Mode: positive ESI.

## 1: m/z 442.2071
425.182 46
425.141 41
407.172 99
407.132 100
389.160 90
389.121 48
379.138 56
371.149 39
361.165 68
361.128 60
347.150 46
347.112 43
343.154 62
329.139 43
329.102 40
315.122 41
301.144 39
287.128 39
C21H32NO9+; most likely C21H28O9 as [M+NH4]+. No structure assigned. RT 312 s.
Annotated peaks: 425.182: C21H29O9+ (loss of NH3) | 407.172: C21H27O8+ (loss of H2O + NH3) | 389.160: C21H25O7+ (loss of 2 H2O + NH3) | 371.149: C21H23O6+ (loss of H9NO3) | 361.165: C20H25O6+ (loss of CH7NO3) | 347.150: C19H23O6+ (loss of C2H9NO3) | 343.154: C20H23O5+ (loss of CH9NO4) | 329.139: C19H21O5+ | 301.144: C18H21O4+

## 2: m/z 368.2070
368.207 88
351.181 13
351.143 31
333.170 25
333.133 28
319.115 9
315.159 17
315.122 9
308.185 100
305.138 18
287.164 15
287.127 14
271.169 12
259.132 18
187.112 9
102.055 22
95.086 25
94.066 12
C19H30NO6+; most likely C19H29NO6 as [M+H]+. No structure assigned. RT 348 s.

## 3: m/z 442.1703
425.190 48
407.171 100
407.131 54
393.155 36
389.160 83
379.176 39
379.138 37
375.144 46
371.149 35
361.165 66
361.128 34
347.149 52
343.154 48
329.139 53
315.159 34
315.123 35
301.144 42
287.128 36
C20H28NO10+; most likely C20H24O10 as [M+NH4]+. No structure assigned. RT 341 s.

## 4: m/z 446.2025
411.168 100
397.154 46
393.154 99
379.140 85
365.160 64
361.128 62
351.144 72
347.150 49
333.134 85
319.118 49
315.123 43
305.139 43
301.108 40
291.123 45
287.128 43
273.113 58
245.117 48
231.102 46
C20H32NO10+; most likely C20H28O10 as [M+NH4]+. No structure assigned. RT 334 s.
Annotated peaks: 393.154: C20H25O8+ (loss of 2 H2O + NH3) | 379.140: C19H23O8+ (loss of CH9NO2) | 365.160: C19H25O7+ (loss of CH7NO3) | 361.128: C19H21O7+ (loss of CH11NO3) | 351.144: C18H23O7+ (loss of C2H9NO3) | 347.150: C19H23O6+ (loss of CH9NO4) | 333.134: C18H21O6+ | 319.118: C17H19O6+ | 315.123: C18H19O5+ | 305.139: C17H21O5+ | 301.108: C17H17O5+ | 287.128: C17H19O4+ | 231.102: C14H15O3+

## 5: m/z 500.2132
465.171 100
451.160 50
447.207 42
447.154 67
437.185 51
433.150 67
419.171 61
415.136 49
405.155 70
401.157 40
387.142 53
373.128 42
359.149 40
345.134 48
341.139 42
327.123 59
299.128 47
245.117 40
C23H34NO11+; most likely C23H30O11 as [M+NH4]+. No structure assigned. RT 357 s.
Annotated peaks: 451.160: C22H27O10+ (loss of CH7NO) | 433.150: C22H25O9+ (loss of CH9NO2) | 419.171: C22H27O8+ (loss of CH7NO3) | 405.155: C21H25O8+ (loss of C2H9NO3) | 359.149: C20H23O6+ | 341.139: C20H21O5+

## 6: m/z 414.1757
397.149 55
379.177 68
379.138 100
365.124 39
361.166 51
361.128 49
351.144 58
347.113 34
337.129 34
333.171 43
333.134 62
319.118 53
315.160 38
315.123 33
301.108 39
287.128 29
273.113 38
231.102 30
C19H28NO9+; most likely C19H24O9 as [M+NH4]+. No structure assigned. RT 326 s.
Annotated peaks: 397.149: C19H25O9+ (loss of NH3) | 365.124: C18H21O8+ (loss of CH7NO) | 361.128: C19H21O7+ (loss of 2 H2O + NH3) | 351.144: C18H23O7+ (loss of CH5NO2) | 347.113: C18H19O7+ (loss of CH9NO2) | 337.129: C17H21O7+ (loss of C2H7NO2) | 333.134: C18H21O6+ (loss of CH7NO3) | 319.118: C17H19O6+ (loss of C2H9NO3) | 315.123: C18H19O5+ (loss of CH9NO4) | 301.108: C17H17O5+ | 287.128: C17H19O4+ | 273.113: C16H17O4+ | 231.102: C14H15O3+

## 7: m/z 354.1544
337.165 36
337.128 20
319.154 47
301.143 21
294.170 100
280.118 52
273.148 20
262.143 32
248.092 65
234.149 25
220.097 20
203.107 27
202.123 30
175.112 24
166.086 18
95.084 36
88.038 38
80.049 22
Best ion formula, uncertain: C17H24NO7+. A better scan would help confirm this. RT 343 s.

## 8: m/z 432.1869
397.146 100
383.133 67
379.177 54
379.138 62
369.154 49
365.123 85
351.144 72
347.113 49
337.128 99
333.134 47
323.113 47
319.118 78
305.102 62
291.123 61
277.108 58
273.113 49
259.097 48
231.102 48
C19H30NO10+; most likely C19H26O10 as [M+NH4]+. No structure assigned. RT 342 s.
Annotated peaks: 365.123: C18H21O8+ (loss of CH9NO2) | 351.144: C18H23O7+ (loss of CH7NO3) | 347.113: C18H19O7+ (loss of CH11NO3) | 337.128: C17H21O7+ (loss of C2H9NO3) | 333.134: C18H21O6+ (loss of CH9NO4) | 323.113: C16H19O7+ | 319.118: C17H19O6+ | 305.102: C16H17O6+ | 291.123: C16H19O5+ | 273.113: C16H17O4+ | 231.102: C14H15O3+

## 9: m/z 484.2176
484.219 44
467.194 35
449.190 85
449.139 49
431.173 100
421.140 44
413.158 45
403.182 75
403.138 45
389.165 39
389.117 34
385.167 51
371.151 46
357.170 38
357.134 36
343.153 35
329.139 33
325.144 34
The ion is C23H34NO10+. RT 318 s.

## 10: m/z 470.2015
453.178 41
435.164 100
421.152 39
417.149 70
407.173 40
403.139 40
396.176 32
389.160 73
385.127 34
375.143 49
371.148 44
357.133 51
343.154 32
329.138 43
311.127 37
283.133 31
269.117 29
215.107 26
C22H32NO10+; most likely C22H28O10 as [M+NH4]+. No structure assigned. RT 331 s.

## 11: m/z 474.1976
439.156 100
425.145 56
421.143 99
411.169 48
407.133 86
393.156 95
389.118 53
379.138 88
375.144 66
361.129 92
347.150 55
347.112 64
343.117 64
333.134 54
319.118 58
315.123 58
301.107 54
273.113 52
C21H32NO11+; most likely C21H28O11 as [M+NH4]+. No structure assigned. RT 321 s.
Annotated peaks: 425.145: C20H25O10+ (loss of CH7NO) | 393.156: C20H25O8+ (loss of CH7NO3) | 375.144: C20H23O7+ (loss of CH9NO4) | 361.129: C19H21O7+ | 347.150: C19H23O6+ | 347.112: C18H19O7+ | 333.134: C18H21O6+ | 315.123: C18H19O5+

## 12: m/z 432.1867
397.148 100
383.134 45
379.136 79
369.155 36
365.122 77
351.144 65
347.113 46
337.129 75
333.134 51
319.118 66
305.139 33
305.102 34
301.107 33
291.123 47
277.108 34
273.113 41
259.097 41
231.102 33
The ion is C19H30NO10+. RT 319 s.
Annotated peaks: 383.134: C18H23O9+ (loss of CH7NO) | 369.155: C18H25O8+ (loss of CH5NO2) | 351.144: C18H23O7+ (loss of CH7NO3) | 347.113: C18H19O7+ (loss of CH11NO3) | 337.129: C17H21O7+ (loss of C2H9NO3) | 333.134: C18H21O6+ (loss of CH9NO4) | 319.118: C17H19O6+ | 305.139: C17H21O5+ | 305.102: C16H17O6+ | 301.107: C17H17O5+ | 291.123: C16H19O5+ | 273.113: C16H17O4+ | 231.102: C14H15O3+

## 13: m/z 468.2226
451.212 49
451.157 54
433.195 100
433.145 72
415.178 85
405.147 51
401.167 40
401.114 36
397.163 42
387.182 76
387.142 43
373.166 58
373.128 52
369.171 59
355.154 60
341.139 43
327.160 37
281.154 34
The ion is C23H34NO9+. RT 364 s.

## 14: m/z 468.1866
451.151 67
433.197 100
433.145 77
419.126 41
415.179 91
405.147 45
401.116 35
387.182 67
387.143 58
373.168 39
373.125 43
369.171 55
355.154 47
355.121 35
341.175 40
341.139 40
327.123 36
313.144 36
Best ion formula, uncertain: C22H30NO10+. RT 347 s.

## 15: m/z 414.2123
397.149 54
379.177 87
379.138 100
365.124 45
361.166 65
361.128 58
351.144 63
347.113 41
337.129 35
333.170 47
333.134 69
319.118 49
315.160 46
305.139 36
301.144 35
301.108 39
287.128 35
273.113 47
C20H32NO8+; most likely C20H28O8 as [M+NH4]+. No structure assigned. RT 330 s.
Annotated peaks: 379.177: C20H27O7+ (loss of H2O + NH3) | 361.166: C20H25O6+ (loss of 2 H2O + NH3) | 351.144: C18H23O7+ (loss of C2H9NO) | 337.129: C17H21O7+ (loss of C3H11NO) | 333.170: C19H25O5+ (loss of CH7NO3) | 333.134: C18H21O6+ (loss of C2H11NO2) | 319.118: C17H19O6+ (loss of C3H13NO2) | 315.160: C19H23O4+ (loss of CH9NO4) | 305.139: C17H21O5+ | 301.144: C18H21O4+ | 301.108: C17H17O5+ | 287.128: C17H19O4+

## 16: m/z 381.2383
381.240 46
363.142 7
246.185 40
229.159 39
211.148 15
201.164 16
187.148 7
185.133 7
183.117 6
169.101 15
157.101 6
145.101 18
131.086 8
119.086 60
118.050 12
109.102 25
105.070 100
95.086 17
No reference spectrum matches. Ranked ion formulas (unconfirmed): C20H33N2O5+, score 0.66. The first would be C20H32N2O5 as [M+H]+. Under C20H33N2O5+: main product ions: 246.185 C16H24NO+, 229.159 C16H21O+, 201.164 C15H21+, 187.148 C14H19+, 185.133 C14H17+, 183.117 C14H15+, 169.101 C13H13+, 157.101 C12H13+, 145.101 C11H13+, 131.086 C10H11+, 119.086 C9H11+, 118.050 C4H8NO3+, 109.102 C8H13+, 105.070 C8H9+, 95.086 C7H11+. RT 320 s.

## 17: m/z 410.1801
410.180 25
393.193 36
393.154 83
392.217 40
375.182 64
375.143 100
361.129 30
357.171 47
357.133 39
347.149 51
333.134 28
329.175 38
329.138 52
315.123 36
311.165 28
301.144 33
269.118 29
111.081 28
The ion is C20H28NO8+. RT 364 s.
Annotated peaks: 410.180: precursor | 393.154: C20H25O8+ (loss of NH3) | 361.129: C19H21O7+ (loss of CH7NO) | 347.149: C19H23O6+ (loss of CH5NO2) | 333.134: C18H21O6+ (loss of C2H7NO2) | 329.138: C19H21O5+ (loss of CH7NO3) | 315.123: C18H19O5+ (loss of C2H9NO3) | 301.144: C18H21O4+ | 269.118: C17H17O3+ | 111.081: C7H11O+

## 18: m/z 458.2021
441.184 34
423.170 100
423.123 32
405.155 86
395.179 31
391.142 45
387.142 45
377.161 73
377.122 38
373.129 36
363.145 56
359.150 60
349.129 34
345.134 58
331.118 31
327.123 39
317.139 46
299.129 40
The ion is C21H32NO10+. RT 308 s.
Annotated peaks: 405.155: C21H25O8+ (loss of 2 H2O + NH3) | 377.161: C20H25O7+ (loss of CH7NO3) | 373.129: C20H21O7+ (loss of CH11NO3) | 363.145: C19H23O7+ (loss of C2H9NO3) | 359.150: C20H23O6+ (loss of CH9NO4) | 349.129: C18H21O7+ | 345.134: C19H21O6+ | 331.118: C18H19O6+ | 327.123: C19H19O5+ | 317.139: C18H21O5+ | 299.129: C18H19O4+

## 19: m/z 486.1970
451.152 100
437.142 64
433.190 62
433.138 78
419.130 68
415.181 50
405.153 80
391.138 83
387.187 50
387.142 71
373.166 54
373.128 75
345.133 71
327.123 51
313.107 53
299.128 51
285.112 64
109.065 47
The ion is C22H32NO11+. A better scan would help confirm this. RT 326 s.

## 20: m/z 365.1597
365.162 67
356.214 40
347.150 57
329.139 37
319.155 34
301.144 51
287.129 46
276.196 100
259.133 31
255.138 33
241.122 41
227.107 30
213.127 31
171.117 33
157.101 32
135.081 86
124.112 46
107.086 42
C19H25O7+; most likely C19H24O7 as [M+H]+. No structure assigned. RT 354 s.
Annotated peaks: 365.162: precursor | 347.150: C19H23O6+ (loss of H2O) | 329.139: C19H21O5+ (loss of 2 H2O) | 319.155: C18H23O5+ (loss of CH2O2) | 301.144: C18H21O4+ (loss of CH2O2 + H2O) | 287.129: C17H19O4+ (loss of C2H6O3) | 259.133: C16H19O3+ | 255.138: C17H19O2+ | 241.122: C16H17O2+ | 227.107: C15H15O2+ | 213.127: C15H17O+ | 171.117: C13H15+ | 157.101: C12H13+ | 135.081: C9H11O+ | 107.086: C8H11+

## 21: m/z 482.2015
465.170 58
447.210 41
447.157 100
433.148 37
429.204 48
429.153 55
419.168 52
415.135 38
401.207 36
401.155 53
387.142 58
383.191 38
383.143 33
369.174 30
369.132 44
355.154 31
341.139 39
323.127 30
The ion is C23H32NO10+. RT 353 s.

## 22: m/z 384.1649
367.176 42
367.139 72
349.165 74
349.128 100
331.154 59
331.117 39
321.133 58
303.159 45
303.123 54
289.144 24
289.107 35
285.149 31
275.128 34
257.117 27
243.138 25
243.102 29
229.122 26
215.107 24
C18H26NO8+; most likely C18H22O8 as [M+NH4]+. No structure assigned. RT 318 s.
Annotated peaks: 367.139: C18H23O8+ (loss of NH3) | 321.133: C17H21O6+ (loss of CH5NO2) | 303.123: C17H19O5+ (loss of CH7NO3) | 289.144: C17H21O4+ (loss of CH5NO4) | 289.107: C16H17O5+ (loss of C2H9NO3) | 275.128: C16H19O4+ | 257.117: C16H17O3+ | 243.138: C16H19O2+ | 243.102: C15H15O3+ | 215.107: C14H15O2+

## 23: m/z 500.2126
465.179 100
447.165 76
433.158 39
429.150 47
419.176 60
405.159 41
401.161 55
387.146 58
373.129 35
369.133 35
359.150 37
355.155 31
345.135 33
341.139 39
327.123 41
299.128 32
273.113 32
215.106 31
The ion is C23H34NO11+. RT 314 s.
Annotated peaks: 447.165: C23H27O9+ (loss of 2 H2O + NH3) | 401.161: C22H25O7+ (loss of CH9NO4) | 387.146: C21H23O7+ | 373.129: C20H21O7+ | 369.133: C21H21O6+ | 359.150: C20H23O6+ | 355.155: C21H23O5+ | 341.139: C20H21O5+ | 273.113: C16H17O4+

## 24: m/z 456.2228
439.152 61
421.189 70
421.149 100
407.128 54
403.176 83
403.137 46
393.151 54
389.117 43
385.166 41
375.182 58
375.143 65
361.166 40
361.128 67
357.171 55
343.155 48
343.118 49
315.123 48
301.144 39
The ion is C22H34NO9+. RT 346 s.

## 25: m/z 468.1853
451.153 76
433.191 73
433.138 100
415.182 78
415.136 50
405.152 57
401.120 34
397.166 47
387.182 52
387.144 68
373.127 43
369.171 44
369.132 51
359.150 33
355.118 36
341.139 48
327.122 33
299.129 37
The ion is C22H30NO10+. A better scan would help confirm this. RT 317 s.

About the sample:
Source given for the study: environmental samples
Instrument: Q Exactive
Preparation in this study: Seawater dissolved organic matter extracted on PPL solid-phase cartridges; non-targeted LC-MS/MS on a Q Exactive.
Extract: PPL solid-phase extraction
Setting: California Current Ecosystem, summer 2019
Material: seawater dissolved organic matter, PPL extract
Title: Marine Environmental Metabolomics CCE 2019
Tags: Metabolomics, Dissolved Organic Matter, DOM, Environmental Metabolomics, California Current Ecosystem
